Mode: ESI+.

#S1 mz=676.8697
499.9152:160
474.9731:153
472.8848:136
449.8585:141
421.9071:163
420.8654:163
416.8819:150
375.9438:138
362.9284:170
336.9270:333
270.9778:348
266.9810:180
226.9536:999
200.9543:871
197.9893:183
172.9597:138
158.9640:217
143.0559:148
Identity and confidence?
Likely inorganic or metal-containing ion. Eluted at 12.2 min.

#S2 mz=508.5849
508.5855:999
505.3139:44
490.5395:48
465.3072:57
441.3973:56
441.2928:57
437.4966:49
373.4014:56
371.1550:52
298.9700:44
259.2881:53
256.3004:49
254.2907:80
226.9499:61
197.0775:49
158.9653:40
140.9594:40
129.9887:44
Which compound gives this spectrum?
Ion formula probably C35H74N+. Eluted at 12.2 min.

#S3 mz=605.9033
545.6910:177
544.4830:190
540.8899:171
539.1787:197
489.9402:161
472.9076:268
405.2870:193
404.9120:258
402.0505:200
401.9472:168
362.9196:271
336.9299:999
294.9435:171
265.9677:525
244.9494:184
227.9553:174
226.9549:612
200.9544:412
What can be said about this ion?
Likely inorganic or metal-containing ion. Eluted at 12.1 min.

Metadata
Species: Homo sapiens
Acquired on: maXis
Preparation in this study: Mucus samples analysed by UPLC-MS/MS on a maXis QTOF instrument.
Study design: Mucus samples from cystic fibrosis patients (paired lung and sinus), non-CF sinusitis patients and healthy controls were profiled by LC-MS/MS. The design allows comparing sample site (lung vs sinus) within patients.
Material: lung mucus (sputum)
Study: CF sinusitis samples
MassIVE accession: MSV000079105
